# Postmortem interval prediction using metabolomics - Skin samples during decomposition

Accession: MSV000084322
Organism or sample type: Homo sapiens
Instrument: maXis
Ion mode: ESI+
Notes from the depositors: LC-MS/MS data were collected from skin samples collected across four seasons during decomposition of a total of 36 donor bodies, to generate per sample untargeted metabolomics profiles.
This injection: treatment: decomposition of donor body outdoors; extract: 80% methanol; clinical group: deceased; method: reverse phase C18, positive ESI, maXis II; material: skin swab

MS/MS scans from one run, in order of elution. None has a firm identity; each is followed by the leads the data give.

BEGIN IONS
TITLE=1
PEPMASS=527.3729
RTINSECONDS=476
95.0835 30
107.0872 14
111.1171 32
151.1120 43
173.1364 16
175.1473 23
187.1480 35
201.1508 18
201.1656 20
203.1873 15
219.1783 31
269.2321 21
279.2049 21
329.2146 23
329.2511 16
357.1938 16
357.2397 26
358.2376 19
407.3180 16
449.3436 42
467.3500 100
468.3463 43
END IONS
Tentative composition C33H51O5+. Estimated probability 0.63.
Peak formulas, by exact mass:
  107.0872 C8H11+
  111.1171 C8H15+
  151.1120 C10H15O+
  175.1473 C13H19+
  187.1480 C14H19+
  201.1508 C11H21O3+
  201.1656 C15H21+
  329.2146 C21H29O3+
  329.2511 C22H33O2+
  357.2397 C23H33O3+
  407.3180 C25H43O4+
  449.3436 C31H45O2+ (loss of C2H6O3)
  467.3500 C31H47O3+ (loss of C2H4O2)

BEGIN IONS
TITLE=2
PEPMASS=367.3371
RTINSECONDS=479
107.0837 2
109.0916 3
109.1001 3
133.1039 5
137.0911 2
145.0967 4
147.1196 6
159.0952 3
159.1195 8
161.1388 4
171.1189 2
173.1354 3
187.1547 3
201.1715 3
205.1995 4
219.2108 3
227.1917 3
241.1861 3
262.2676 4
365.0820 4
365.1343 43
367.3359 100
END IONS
Tentative composition C27H43+. A better scan would help confirm this.

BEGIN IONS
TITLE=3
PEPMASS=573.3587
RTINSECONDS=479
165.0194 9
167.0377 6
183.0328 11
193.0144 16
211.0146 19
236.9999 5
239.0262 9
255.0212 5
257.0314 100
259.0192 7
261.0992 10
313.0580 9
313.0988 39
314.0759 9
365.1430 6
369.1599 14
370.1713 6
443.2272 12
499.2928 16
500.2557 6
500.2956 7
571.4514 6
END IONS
Tentative composition C30H53O10+. A better scan would help confirm this. Estimated probability 0.72.
Peak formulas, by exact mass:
  165.0194 C8H5O4+
  193.0144 C9H5O5+
  257.0314 C10H9O8+
  261.0992 C11H17O7+
  365.1430 C15H25O10+
  443.2272 C22H35O9+
  499.2928 C26H43O9+ (loss of C4H10O)

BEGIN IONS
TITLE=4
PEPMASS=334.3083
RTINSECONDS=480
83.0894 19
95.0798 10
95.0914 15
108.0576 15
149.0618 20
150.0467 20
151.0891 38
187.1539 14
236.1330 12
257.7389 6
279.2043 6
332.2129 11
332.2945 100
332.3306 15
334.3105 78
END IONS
The ion is C20H41NNaO+. Another ion of the same compound would help confirm this.

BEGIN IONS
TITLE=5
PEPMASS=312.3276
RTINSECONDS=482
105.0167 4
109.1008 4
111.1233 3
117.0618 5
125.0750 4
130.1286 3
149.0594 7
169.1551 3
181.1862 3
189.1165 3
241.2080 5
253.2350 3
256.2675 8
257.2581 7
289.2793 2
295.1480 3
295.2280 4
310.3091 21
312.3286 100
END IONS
Tentative composition C20H42NO+. A better scan would help confirm this.

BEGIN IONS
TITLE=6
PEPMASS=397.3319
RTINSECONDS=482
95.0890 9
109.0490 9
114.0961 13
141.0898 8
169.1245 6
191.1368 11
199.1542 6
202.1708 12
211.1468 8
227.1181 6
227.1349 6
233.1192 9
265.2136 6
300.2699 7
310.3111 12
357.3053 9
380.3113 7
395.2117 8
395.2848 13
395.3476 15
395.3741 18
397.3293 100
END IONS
Tentative composition C24H45O4+. A better scan would help confirm this.

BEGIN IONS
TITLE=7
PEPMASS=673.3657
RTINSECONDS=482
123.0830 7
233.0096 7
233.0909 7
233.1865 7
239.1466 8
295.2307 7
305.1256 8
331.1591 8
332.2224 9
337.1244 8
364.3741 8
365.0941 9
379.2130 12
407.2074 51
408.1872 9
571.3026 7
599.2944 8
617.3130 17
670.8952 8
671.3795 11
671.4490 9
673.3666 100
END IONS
Ranked ion formulas (unconfirmed): C41H50N2NaO5+ (score 0.10, explains 85%).

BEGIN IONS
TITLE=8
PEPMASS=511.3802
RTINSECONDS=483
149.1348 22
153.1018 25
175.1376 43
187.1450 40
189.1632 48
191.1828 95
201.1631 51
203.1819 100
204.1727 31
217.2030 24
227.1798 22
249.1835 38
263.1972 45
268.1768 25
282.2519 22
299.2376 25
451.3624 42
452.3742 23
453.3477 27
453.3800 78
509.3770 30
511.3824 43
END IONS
Tentative composition C33H51O4+. A better scan would help confirm this. Some main peaks are unassigned, so the spectrum may be mixed.

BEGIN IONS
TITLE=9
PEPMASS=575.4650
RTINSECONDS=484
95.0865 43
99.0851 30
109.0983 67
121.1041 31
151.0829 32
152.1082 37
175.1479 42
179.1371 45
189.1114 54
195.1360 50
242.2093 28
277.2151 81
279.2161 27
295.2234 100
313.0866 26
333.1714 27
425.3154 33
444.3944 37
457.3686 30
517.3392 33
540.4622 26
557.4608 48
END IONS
The ion is C36H63O5+. A better scan would help confirm this. Some main peaks are unassigned, so the spectrum may be mixed.

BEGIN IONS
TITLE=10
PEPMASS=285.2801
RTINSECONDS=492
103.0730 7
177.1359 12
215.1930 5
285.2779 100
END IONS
The ion is C18H37O2+. A better scan would help confirm this.

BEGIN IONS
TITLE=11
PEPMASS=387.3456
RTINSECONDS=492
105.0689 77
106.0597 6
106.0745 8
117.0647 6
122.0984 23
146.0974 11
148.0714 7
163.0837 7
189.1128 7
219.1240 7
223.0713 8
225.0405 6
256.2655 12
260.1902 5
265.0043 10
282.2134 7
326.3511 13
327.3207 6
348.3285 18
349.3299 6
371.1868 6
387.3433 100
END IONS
Tentative composition C26H44NO+. The selected precursor is its M+1 isotope peak. Estimated probability 0.58.

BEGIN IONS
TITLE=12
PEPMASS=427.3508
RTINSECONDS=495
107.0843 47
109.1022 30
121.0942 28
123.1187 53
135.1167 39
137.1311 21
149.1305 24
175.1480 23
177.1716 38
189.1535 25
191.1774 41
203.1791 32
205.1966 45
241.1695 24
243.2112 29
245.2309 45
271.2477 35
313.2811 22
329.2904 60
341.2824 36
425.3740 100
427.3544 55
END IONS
Tentative composition C29H47O2+. A better scan would help confirm this. Some main peaks are unassigned, so the spectrum may be mixed.

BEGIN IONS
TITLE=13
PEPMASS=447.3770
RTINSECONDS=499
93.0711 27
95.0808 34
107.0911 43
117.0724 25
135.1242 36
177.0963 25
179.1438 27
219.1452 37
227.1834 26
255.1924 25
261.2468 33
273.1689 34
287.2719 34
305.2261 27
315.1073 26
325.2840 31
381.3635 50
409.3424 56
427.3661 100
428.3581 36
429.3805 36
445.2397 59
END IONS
Tentative composition C29H51O3+. A better scan would help confirm this. Some main peaks are unassigned, so the spectrum may be mixed.

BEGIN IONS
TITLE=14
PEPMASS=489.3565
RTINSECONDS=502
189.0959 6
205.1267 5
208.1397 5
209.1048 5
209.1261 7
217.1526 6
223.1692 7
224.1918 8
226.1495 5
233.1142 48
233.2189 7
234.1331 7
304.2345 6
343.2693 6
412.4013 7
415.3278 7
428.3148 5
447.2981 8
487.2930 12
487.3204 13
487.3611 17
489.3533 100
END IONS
Tentative composition C28H50NaO5+. A better scan would help confirm this.

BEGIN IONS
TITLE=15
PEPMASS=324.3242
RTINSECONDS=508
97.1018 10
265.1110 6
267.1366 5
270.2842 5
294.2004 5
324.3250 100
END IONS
Tentative composition C21H42NO+.

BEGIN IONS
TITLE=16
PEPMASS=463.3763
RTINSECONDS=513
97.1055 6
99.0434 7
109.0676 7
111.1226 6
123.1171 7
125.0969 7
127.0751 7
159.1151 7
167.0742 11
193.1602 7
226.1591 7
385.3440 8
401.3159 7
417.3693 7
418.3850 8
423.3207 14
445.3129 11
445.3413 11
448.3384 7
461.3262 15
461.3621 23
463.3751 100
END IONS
Tentative composition C29H51O4+. A better scan would help confirm this.

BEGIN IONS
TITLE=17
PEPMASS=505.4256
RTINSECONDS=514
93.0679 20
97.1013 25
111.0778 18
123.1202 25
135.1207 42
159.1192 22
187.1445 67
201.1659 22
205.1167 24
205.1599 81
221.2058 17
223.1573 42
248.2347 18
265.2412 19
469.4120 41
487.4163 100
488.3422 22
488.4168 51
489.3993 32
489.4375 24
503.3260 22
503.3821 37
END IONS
Tentative composition C32H57O4+. Some main peaks are unassigned, so the spectrum may be mixed.

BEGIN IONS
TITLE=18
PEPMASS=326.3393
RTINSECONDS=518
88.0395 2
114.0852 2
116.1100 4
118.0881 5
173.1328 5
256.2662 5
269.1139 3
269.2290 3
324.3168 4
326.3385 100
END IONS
Tentative composition C21H44NO+. A better scan would help confirm this.

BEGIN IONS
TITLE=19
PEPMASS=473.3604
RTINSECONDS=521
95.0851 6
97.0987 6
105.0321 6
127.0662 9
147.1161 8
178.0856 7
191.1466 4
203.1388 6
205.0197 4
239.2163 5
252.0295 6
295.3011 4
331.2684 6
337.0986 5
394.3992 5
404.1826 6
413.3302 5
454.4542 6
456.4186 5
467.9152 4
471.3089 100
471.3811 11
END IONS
Tentative composition C30H49O4+. A better scan would help confirm this. Some main peaks are unassigned, so the spectrum may be mixed.

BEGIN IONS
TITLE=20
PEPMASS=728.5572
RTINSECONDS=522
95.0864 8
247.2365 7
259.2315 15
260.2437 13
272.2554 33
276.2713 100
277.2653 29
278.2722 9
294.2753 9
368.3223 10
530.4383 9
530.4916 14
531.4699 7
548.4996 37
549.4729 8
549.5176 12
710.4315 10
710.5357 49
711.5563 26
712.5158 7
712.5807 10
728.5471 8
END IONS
Probably HexCer 35:2;O3, C41H77NO9, as [M+H]+. A better scan would help confirm this. Estimated probability 0.71.
Peak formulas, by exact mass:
  95.0864 C7H11+
  276.2713 C19H34N+
  530.4383 C30H60NO6+
  530.4916 C35H64NO2+
  548.4996 C35H66NO3+

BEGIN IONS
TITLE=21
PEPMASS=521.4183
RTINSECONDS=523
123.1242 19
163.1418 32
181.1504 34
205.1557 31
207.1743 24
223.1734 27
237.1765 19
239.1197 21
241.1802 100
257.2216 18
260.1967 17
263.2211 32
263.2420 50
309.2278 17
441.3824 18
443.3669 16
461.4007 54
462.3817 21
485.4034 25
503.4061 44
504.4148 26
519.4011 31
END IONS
Tentative composition C30H58NaO5+. Another ion of the same compound would help confirm this. Some main peaks are unassigned, so the spectrum may be mixed.

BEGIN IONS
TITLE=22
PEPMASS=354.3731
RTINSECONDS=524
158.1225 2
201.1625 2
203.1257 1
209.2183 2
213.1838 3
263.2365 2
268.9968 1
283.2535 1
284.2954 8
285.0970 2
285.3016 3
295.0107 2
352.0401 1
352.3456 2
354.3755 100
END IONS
[M+H]+ of C23H47NO; a weak lead is amylamine-C18:0, CCCCCCCCCCCCCCCCCC(=O)NCCCCC or something close to it.
